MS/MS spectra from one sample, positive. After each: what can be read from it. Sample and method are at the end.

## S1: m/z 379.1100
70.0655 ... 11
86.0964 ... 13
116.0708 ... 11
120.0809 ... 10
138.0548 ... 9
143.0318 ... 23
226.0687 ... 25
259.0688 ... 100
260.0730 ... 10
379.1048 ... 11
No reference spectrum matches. Candidate ion formulas, none certain: C12H19N4O10+ 0.23. Small ions: 120.0809 C8H10N+, 116.0708 C5H10NO2+, 86.0964 C5H12N+, 70.0655 C4H8N+. tR 40 s.

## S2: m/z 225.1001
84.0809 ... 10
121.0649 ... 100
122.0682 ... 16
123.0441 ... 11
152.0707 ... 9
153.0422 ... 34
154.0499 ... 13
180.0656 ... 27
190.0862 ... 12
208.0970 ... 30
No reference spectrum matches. Formula: undetermined. Losses from the precursor: C2H8NO4P to 84.0809. Small ions: 154.0499 C7H8NO3+, 152.0707 C8H10NO2+, 121.0649 C8H9O+, 84.0809 C5H10N+. tR 41 s.

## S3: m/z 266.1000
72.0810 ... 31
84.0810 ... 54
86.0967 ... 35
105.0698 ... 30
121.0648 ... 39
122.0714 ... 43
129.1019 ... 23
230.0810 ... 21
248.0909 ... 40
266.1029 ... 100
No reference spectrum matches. Formula: undetermined. Small ions: 122.0714 C6H8N3+, 121.0648 C8H9O+, 105.0698 C8H9+, 86.0967 C5H12N+, 84.0810 C5H10N+, 72.0810 C4H10N+. Commonly read as 84.0810 (lysine or pipecolate immonium), though other structures fit. tR 41 s.

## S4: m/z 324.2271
72.0811 ... 6 = C4H10N+
84.0809 ... 10 = C5H10N+
86.0966 ... 33 = C5H12N+
120.0808 ... 9 = C8H10N+
121.0649 ... 27 = C8H9O+
128.1071 ... 34 = C7H14NO+
129.1024 ... 8 = C6H13N2O+
138.0914 ... 8 = C8H12NO+
145.1336 ... 38 = C7H17N2O+
187.1442 ... 100 = C9H19N2O2+
Best ion formula, uncertain: C17H30N3O3+. This ion alone may not settle the call. tR 42 s.

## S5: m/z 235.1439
70.0655 ... 100 = C4H8N+
72.0810 ... 11 = C4H10N+
84.0810 ... 12 = C5H10N+
86.0965 ... 12 = C5H12N+
120.0810 ... 6 = C8H10N+
121.0648 ... 8 = C8H9O+
138.0917 ... 5 = C8H12NO+ (loss of C5H7NO)
147.0445 ... 5 = C9H7O2+ (loss of C4H12N2)
217.0974 ... 8
235.1444 ... 63 = precursor
Ion C13H19N2O2+, likely [M+H]+ of C13H18N2O2; structure open. Class: Carboxylic acids and derivatives. tR 44 s.

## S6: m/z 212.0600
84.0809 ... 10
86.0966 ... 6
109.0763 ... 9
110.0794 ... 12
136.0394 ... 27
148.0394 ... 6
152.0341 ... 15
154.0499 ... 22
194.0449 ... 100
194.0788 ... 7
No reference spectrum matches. Formula: undetermined. Small ions: 109.0763 C6H9N2+, 86.0966 C5H12N+, 84.0809 C5H10N+. tR 45 s.

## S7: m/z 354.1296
84.0446 ... 54 = C4H6NO+
84.0810 ... 49 = C5H10N+
120.0808 ... 43 = C8H10N+
130.0498 ... 100 = C5H8NO3+
154.0500 ... 75 = C7H8NO3+
166.0499 ... 41 = C8H8NO3+
184.0601 ... 48 = C8H10NO4+
201.0867 ... 44 = C8H13N2O4+
207.1128 ... 48 = C11H15N2O2+
283.0917 ... 78 = C12H15N2O6+ (loss of C3H5NO)
Best ion formula, uncertain: C15H20N3O7+. tR 48 s.

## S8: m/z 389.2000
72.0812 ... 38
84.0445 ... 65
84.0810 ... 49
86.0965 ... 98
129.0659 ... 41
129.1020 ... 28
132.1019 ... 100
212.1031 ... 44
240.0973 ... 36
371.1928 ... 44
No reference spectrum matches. Candidate ion formulas, none certain: C14H30N4NaO7+ 0.13. Small ions: 132.1019 C6H14NO2+, 129.0659 C5H9N2O2+, 86.0965 C5H12N+, 84.0810 C5H10N+, 84.0445 C4H6NO+, 72.0812 C4H10N+. Commonly read as 86.0965 (leucine or isoleucine immonium), 84.0810 (lysine or pipecolate immonium), 84.0445 (glutamate or glutamine fragment), though other structures fit. tR 49 s.

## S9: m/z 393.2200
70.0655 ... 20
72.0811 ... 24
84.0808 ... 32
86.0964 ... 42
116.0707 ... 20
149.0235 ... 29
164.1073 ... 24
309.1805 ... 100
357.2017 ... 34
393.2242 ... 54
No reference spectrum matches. Formula: undetermined. Small ions: 164.1073 C10H14NO+, 116.0707 C5H10NO2+, 86.0964 C5H12N+, 84.0808 C5H10N+, 72.0811 C4H10N+, 70.0655 C4H8N+. Commonly read as 86.0964 (leucine or isoleucine immonium), 84.0808 (lysine or pipecolate immonium), 70.0655 (proline immonium), though other structures fit. tR 51 s.

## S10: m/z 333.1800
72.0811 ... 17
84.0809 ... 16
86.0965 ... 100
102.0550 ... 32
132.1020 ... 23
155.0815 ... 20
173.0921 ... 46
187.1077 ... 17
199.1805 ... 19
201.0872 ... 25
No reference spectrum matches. Candidate ion formulas, none certain: C18H25N2O4+ 0.29. Small ions: 173.0921 C7H13N2O3+, 155.0815 C7H11N2O2+, 132.1020 C6H14NO2+, 102.0550 C4H8NO2+, 86.0965 C5H12N+, 84.0809 C5H10N+, 72.0811 C4H10N+. Commonly read as 86.0965 (leucine or isoleucine immonium), 84.0809 (lysine or pipecolate immonium), though other structures fit. tR 51 s.

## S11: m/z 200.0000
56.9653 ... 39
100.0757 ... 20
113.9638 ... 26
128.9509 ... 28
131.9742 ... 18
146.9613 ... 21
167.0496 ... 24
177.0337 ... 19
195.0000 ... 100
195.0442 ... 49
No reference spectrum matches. Formula: undetermined. tR 55 s.

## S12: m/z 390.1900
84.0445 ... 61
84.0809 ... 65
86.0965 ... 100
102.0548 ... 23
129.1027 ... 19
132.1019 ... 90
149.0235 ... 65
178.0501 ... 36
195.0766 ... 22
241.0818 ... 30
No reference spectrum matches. Formula: undetermined. Small ions: 132.1019 C6H14NO2+, 129.1027 C6H13N2O+, 102.0548 C4H8NO2+, 86.0965 C5H12N+, 84.0809 C5H10N+, 84.0445 C4H6NO+. Commonly read as 86.0965 (leucine or isoleucine immonium), 84.0809 (lysine or pipecolate immonium), 84.0445 (glutamate or glutamine fragment), though other structures fit. tR 56 s.

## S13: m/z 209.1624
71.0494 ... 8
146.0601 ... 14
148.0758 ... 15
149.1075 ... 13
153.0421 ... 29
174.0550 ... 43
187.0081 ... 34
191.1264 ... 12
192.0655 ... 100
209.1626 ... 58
The ion is C10H22N2NaO+. This ion alone may not settle the call. Some main peaks are unassigned, so the spectrum may be mixed. tR 56 s.

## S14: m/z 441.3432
84.0809 ... 4 = C5H10N+
86.0965 ... 18 = C5H12N+
170.1541 ... 14 = C10H20NO+
187.1806 ... 100 = C10H23N2O+
188.1843 ... 5
255.1706 ... 10 = C13H23N2O3+
Ion C23H45N4O4+, likely [M+H]+ of C23H44N4O4; structure open. tR 57 s.
Possible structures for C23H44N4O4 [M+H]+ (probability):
  CCC(=O)C(CCCNC(=O)CC(=O)NCCCC(C(=O)CC)N(C)CC)N(C)CC (0.43)
  not listed (0.57)

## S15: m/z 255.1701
84.0809 ... 100 = C5H10N+
86.0601 ... 10 = C4H8NO+
86.0965 ... 50 = C5H12N+
140.1070 ... 27 = C8H14NO+
142.1227 ... 27 = C8H16NO+
182.1176 ... 42 = C10H16NO2+ (loss of C3H7NO)
199.1441 ... 12 = C10H19N2O2+ (loss of C3H4O)
255.1702 ... 60 = precursor
Best ion formula, uncertain: C13H23N2O3+. tR 57 s.

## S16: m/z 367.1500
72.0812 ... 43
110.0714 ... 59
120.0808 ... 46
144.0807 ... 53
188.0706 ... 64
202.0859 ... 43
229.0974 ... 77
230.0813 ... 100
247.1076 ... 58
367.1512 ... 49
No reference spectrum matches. Candidate ion formulas, none certain: C17H23N2O7+ 0.91. If right, neutral C17H22N2O7, [M+H]+. If C17H23N2O7+: peaks explained: 247.1076 C13H15N2O3+, 230.0813 C13H12NO3+, 229.0974 C13H13N2O2+, 202.0859 C12H12NO2+, 188.0706 C11H10NO2+, 144.0807 C10H10N+, 120.0808 C8H10N+, 72.0812 C4H10N+. tR 58 s.

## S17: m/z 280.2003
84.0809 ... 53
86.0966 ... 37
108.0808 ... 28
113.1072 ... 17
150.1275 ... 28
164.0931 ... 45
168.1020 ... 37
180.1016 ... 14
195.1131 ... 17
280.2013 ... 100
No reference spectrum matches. Formula: undetermined. Small ions: 150.1275 C10H16N+, 113.1072 C6H13N2+, 108.0808 C7H10N+, 86.0966 C5H12N+, 84.0809 C5H10N+. Commonly read as 86.0966 (leucine or isoleucine immonium), 84.0809 (lysine or pipecolate immonium), though other structures fit. tR 60 s.

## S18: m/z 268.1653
70.0654 ... 23 = C4H8N+
84.0809 ... 29 = C5H10N+
95.0603 ... 35 = C5H7N2+
142.0865 ... 17 = C7H12NO2+
209.1286 ... 100 = C11H17N2O2+ (loss of C2H5NO)
226.1553 ... 38 = C11H20N3O2+ (loss of C2H2O)
233.1645 ... 22
250.1907 ... 21
251.1746 ... 43
268.1659 ... 81 = precursor
Ion C13H22N3O3+, likely [M+H]+ of C13H21N3O3; structure open. tR 61 s.

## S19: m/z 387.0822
70.0656 ... 34 = C4H8N+
72.0812 ... 17
84.0808 ... 27
86.0965 ... 22
110.0714 ... 8
156.0767 ... 14
351.0619 ... 32 = C18H11N2O6+ (loss of 2 H2O)
369.0712 ... 100 = C18H13N2O7+ (loss of H2O)
370.0748 ... 15
387.0823 ... 22 = precursor
Ion C18H15N2O8+, likely [M+H]+ of C18H14N2O8; structure open. tR 62 s.

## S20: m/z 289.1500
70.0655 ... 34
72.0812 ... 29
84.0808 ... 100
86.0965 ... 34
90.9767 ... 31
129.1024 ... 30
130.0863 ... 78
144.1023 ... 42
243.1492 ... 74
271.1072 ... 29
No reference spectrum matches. Formula: undetermined. Small ions: 144.1023 C7H14NO2+, 130.0863 C6H12NO2+, 129.1024 C6H13N2O+, 86.0965 C5H12N+, 84.0808 C5H10N+, 72.0812 C4H10N+, 70.0655 C4H8N+. Commonly read as 86.0965 (leucine or isoleucine immonium), 84.0808 (lysine or pipecolate immonium), 70.0655 (proline immonium), though other structures fit. tR 62 s.

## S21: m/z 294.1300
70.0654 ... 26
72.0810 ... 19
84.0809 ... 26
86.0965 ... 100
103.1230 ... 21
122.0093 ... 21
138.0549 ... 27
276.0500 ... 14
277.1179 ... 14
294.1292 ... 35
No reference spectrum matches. Candidate ion formulas, none certain: C10H20N3O7+ 0.15; C11H24N3O2S2+ 0.09. Small ions: 138.0549 C7H8NO2+, 103.1230 C5H15N2+, 86.0965 C5H12N+, 84.0809 C5H10N+, 72.0810 C4H10N+, 70.0654 C4H8N+. Commonly read as 86.0965 (leucine or isoleucine immonium), 84.0809 (lysine or pipecolate immonium), 70.0654 (proline immonium), though other structures fit. tR 62 s.

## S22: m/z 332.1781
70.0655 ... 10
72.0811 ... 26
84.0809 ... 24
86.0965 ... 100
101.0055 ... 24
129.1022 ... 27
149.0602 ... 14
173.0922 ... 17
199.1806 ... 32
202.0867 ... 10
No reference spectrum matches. Formula: undetermined. Small ions: 129.1022 C6H13N2O+, 86.0965 C5H12N+, 84.0809 C5H10N+, 72.0811 C4H10N+, 70.0655 C4H8N+. Commonly read as 86.0965 (leucine or isoleucine immonium), 84.0809 (lysine or pipecolate immonium), though other structures fit. tR 63 s.

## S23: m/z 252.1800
84.0810 ... 16 = C5H10N+
86.0966 ... 18 = C5H12N+
121.0649 ... 8 = C8H9O+
163.1234 ... 25 = C10H15N2+ (loss of C2H7N3O)
175.1229 ... 24 = C11H15N2+ (loss of CH7N3O)
193.1337 ... 72 = C11H17N2O+ (loss of CH5N3)
218.1288 ... 28
222.1716 ... 17 = C11H20N5+ (loss of CH2O)
235.1555 ... 15 = C12H19N4O+ (loss of NH3)
252.1820 ... 100 = precursor
Best ion formula, uncertain: C12H22N5O+. tR 64 s.
Possible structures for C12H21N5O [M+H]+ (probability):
  Arglecin, CC(C)Cc1ncc(CCCNC(=N)N)[nH]c1=O (0.26)
  CC(C)C1C(=O)C(CCCNC(=N)N)=NC=C1N (0.13)
  not listed (0.61)

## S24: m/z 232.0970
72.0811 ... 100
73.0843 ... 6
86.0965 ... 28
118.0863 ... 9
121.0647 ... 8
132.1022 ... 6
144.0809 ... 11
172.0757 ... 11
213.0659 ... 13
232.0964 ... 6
Best ion formula, uncertain: C13H14NO3+. This ion alone may not settle the call. tR 64 s.

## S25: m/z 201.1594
72.0810 ... 20 = C4H10N+
86.0965 ... 18 = C5H12N+
90.9476 ... 11
100.1120 ... 18 = C6H14N+
113.9636 ... 24
128.1070 ... 100 = C7H14NO+ (loss of C3H7NO)
131.9741 ... 28
145.1335 ... 59 = C7H17N2O+ (loss of C3H4O)
155.9745 ... 16
201.1595 ... 13 = precursor
Tentatively N-[4-(propanoylamino)butyl]propanamide, CCC(=O)NCCCCNC(=O)CC (C10H20N2O2, [M+H]+). Class: Carboxylic acids and derivatives. tR 65 s.
Possible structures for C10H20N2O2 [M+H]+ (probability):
  N-[4-(propanoylamino)butyl]propanamide, CCC(=O)NCCCCNC(=O)CC (0.61)
  not listed (0.39)

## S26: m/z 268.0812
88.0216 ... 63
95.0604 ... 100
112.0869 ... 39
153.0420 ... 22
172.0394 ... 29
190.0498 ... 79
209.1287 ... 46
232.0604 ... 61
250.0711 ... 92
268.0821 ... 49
Ion C12H14NO6+, likely [M+H]+ of C12H13NO6; structure open. tR 66 s.

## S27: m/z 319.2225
72.0810 ... 68 = C4H10N+
74.0603 ... 24 = C3H8NO+
84.0809 ... 44 = C5H10N+
86.0965 ... 34 = C5H12N+
128.1070 ... 27 = C7H14NO+
164.1074 ... 27 = C10H14NO+
173.1285 ... 45 = C8H17N2O2+
201.1230 ... 41 = C9H17N2O3+
219.1341 ... 25 = C9H19N2O4+
265.1909 ... 100 = C15H25N2O2+ (loss of 3 H2O)
Ion C15H31N2O5+, likely [M+H]+ of C15H30N2O5; structure open. tR 67 s.
Possible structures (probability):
  Pegvaliase, COCCOCCCCCC(=O)NCCCCC(N)C(=O)O as [M+H]+ (0.08)
  Glu-C10:0, CCCCCCCCCC(=O)NC(CCC(=O)O)C(=O)O as [M+NH4]+ (0.03)
  not listed (0.89)

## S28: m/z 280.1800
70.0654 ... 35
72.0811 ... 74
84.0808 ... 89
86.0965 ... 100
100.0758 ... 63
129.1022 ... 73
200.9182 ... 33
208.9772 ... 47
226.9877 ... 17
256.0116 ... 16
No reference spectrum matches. Formula: undetermined. Small ions: 129.1022 C6H13N2O+, 100.0758 C5H10NO+, 86.0965 C5H12N+, 84.0808 C5H10N+, 72.0811 C4H10N+, 70.0654 C4H8N+. Commonly read as 86.0965 (leucine or isoleucine immonium), 84.0808 (lysine or pipecolate immonium), 70.0654 (proline immonium), though other structures fit. tR 67 s.

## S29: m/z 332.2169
70.0654 ... 9 = C4H8N+
72.0810 ... 10 = C4H10N+
84.0810 ... 16 = C5H10N+
86.0965 ... 100 = C5H12N+
101.0056 ... 47
129.1017 ... 15 = C6H13N2O+
143.0158 ... 8
149.0598 ... 14 = C9H9O2+
199.1804 ... 30 = C11H23N2O+
227.1760 ... 10 = C12H23N2O2+
Ion C15H30N3O5+, likely [M+H]+ of C15H29N3O5; structure open. A better scan would help confirm this. tR 68 s.
Possible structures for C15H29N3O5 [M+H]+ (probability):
  Leu-Leu-Ser, CC(C)CC(N)C(=O)NC(CC(C)C)C(=O)NC(CO)C(=O)O (0.06)
  Leu-Ile-Ser, CCC(C)C(NC(=O)C(N)CC(C)C)C(=O)NC(CO)C(=O)O (0.06)
  Ile-Leu-Ser, CCC(C)C(N)C(=O)NC(CC(C)C)C(=O)NC(CO)C(=O)O (0.03)
  Ile-Ile-Ser, CCC(C)C(N)C(=O)NC(C(=O)NC(CO)C(=O)O)C(C)CC (0.03)
  not listed (0.82)

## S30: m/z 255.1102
70.0654 ... 22 = C4H8N+
84.0809 ... 35 = C5H10N+
86.0965 ... 19 = C5H12N+
95.0604 ... 35 = C5H7N2+
112.0870 ... 28
124.0369 ... 100 = C4H7NNaO2+
142.1227 ... 46
168.1020 ... 18 = C9H14NO2+ (loss of C4H2NNa)
232.9281 ... 24
255.1107 ... 26 = precursor
Best ion formula, uncertain: C13H16N2NaO2+. tR 69 s.
Possible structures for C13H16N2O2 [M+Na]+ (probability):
  Mofebutazone, CCCCC1C(=O)NN(c2ccccc2)C1=O (0.23)
  CNC(Cc1c[nH]c2ccccc12)C(=O)OC (0.04)
  not listed (0.73)

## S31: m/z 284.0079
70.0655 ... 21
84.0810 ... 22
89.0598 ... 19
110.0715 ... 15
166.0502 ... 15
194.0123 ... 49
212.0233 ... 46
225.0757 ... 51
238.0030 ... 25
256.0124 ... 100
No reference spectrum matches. Formula: undetermined. Losses from the precursor: CO to 256.0124, CH2O2 to 238.0030. Small ions: 89.0598 C4H9O2+, 70.0655 C4H8N+. Commonly read as 89.0598 (polyethylene glycol unit), 70.0655 (proline immonium), though other structures fit. tR 69 s.

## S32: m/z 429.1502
70.0654 ... 13 = C4H8N+
84.0808 ... 9 = C5H10N+
126.0549 ... 21 = C6H8NO2+
138.0550 ... 100 = C7H8NO2+
144.0657 ... 19 = C6H10NO3+
168.0655 ... 27 = C8H10NO3+
186.0761 ... 25 = C8H12NO4+
215.1394 ... 16 = C10H19N2O3+
261.0862 ... 11 = C13H13N2O4+
276.1075 ... 15 = C11H18NO7+
Best ion formula, uncertain: C18H25N2O10+. tR 71 s.

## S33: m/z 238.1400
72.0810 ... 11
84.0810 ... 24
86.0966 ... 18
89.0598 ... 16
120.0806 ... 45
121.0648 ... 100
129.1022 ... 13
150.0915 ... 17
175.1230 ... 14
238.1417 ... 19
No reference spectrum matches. Formula: undetermined. Small ions: 129.1022 C6H13N2O+, 89.0598 C4H9O2+, 86.0966 C5H12N+, 84.0810 C5H10N+, 72.0810 C4H10N+. Commonly read as 89.0598 (polyethylene glycol unit), 86.0966 (leucine or isoleucine immonium), 84.0810 (lysine or pipecolate immonium), though other structures fit. tR 73 s.

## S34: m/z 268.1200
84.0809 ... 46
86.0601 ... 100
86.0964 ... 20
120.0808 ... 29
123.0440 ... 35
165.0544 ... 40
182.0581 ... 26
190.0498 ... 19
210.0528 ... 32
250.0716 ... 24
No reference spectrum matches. Formula: undetermined. Small ions: 120.0808 C8H10N+, 86.0964 C5H12N+, 86.0601 C4H8NO+, 84.0809 C5H10N+. Commonly read as 120.0808 (phenylalanine immonium), 86.0964 (leucine or isoleucine immonium), 84.0809 (lysine or pipecolate immonium), though other structures fit. tR 74 s.

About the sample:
Organism: Homo sapiens
MS platform: Q Exactive
Preparation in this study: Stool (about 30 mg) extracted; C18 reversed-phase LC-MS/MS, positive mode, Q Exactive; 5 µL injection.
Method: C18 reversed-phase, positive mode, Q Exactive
Clinical group: inflammatory bowel disease
Material: feces
Title: SEED - Hyperbaric
Accession: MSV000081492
